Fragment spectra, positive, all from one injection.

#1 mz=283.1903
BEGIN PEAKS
Mz = 81.0700, rel_int = 72, assignment = C6H9+
Mz = 93.0699, rel_int = 44, assignment = C7H9+
Mz = 95.0855, rel_int = 100, assignment = C7H11+
Mz = 109.1012, rel_int = 64, assignment = C8H13+
Mz = 111.0441, rel_int = 71, assignment = C6H7O2+
Mz = 121.1012, rel_int = 64, assignment = C9H13+
Mz = 195.1744, rel_int = 92, assignment = C13H23O+
Mz = 251.1641, rel_int = 69, assignment = C15H23O3+
Mz = 251.2005, rel_int = 75
Mz = 269.1748, rel_int = 87, assignment = C15H25O4+
END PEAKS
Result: Likely formula C16H26O4 ([M+H]+, ion C16H27O4+). Estimated probability 0.84. RT 573 s.

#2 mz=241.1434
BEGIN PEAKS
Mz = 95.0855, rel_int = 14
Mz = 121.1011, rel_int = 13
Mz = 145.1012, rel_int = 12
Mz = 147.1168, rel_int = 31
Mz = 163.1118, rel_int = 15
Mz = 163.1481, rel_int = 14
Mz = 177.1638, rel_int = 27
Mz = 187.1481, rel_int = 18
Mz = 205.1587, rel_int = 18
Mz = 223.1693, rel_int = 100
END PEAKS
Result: Ion formula C13H21O4+; adduct and structure open. RT 507 s.

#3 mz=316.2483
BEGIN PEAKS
Mz = 81.0700, rel_int = 26, assignment = C6H9+
Mz = 121.1012, rel_int = 46, assignment = C9H13+
Mz = 135.1168, rel_int = 42, assignment = C10H15+
Mz = 139.1117, rel_int = 40, assignment = C9H15O+
Mz = 217.1951, rel_int = 33, assignment = C16H25+
Mz = 242.1005, rel_int = 100
Mz = 263.2006, rel_int = 22, assignment = C17H27O2+
Mz = 267.1591, rel_int = 23
Mz = 284.1109, rel_int = 46
Mz = 285.1696, rel_int = 93
END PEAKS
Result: Likely formula C17H30O4 ([M+NH4]+, ion C17H34NO4+). Estimated probability 0.82. RT 542 s.

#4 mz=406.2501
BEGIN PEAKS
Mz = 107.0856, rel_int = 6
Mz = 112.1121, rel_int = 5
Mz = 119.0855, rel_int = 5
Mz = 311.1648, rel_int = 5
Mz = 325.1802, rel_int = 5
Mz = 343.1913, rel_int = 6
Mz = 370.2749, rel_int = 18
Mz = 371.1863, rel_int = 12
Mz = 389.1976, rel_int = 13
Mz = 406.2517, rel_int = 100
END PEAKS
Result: Fragments with one fitting formula: 119.0855 C9H11+, 112.1121 C7H14N+, 107.0856 C8H11+. Formula: undetermined. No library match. RT 501 s.

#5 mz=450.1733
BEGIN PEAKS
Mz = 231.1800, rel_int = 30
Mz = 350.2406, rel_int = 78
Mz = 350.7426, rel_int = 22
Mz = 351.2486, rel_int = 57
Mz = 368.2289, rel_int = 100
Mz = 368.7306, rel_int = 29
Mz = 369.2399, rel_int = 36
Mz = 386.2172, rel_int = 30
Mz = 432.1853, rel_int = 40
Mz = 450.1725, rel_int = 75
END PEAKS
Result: Formula: undetermined. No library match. RT 547 s.

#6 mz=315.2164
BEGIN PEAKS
Mz = 81.0700, rel_int = 29, assignment = C6H9+
Mz = 95.0856, rel_int = 43, assignment = C7H11+
Mz = 109.1012, rel_int = 30, assignment = C8H13+
Mz = 111.0441, rel_int = 34, assignment = C6H7O2+
Mz = 121.1012, rel_int = 31, assignment = C9H13+
Mz = 209.1899, rel_int = 31, assignment = C14H25O+
Mz = 237.1847, rel_int = 31, assignment = C15H25O2+
Mz = 265.1801, rel_int = 76, assignment = C16H25O3+
Mz = 283.1911, rel_int = 100, assignment = C16H27O4+
Mz = 297.1848, rel_int = 30
END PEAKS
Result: Likely formula C17H30O5 ([M+H]+, ion C17H31O5+). Estimated probability 0.86. RT 582 s.

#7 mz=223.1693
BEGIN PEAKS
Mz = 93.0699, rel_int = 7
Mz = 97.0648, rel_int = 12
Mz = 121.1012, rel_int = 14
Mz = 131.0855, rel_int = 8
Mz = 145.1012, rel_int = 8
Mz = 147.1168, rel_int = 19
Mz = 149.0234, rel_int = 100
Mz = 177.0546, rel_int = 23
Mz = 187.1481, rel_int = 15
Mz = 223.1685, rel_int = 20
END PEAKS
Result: Ion formula C14H23O2+; adduct and structure open. Some main peaks are unassigned, so the spectrum may be mixed. RT 540 s.

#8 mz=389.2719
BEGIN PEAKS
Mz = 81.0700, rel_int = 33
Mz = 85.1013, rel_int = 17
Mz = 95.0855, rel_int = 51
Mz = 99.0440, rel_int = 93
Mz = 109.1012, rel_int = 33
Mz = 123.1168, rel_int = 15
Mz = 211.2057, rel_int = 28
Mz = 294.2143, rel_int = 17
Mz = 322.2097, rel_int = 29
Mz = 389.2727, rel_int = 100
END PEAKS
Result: Fragments with one fitting formula: 123.1168 C9H15+, 109.1012 C8H13+, 99.0440 C5H7O2+, 95.0855 C7H11+, 85.1013 C6H13+, 81.0700 C6H9+. Candidate ion formulas, none certain: C21H41O4S+ (81% of fragment height). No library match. RT 584 s.

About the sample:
Source given for the study: Ocean Environmental Samples
Mass spectrometer: Q Exactive
Study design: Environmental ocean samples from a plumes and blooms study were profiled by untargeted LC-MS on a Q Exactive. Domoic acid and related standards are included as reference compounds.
Method: Q Exactive LC-MS
Dataset: 220420 PlumesBlooms EnvMetabOrbi
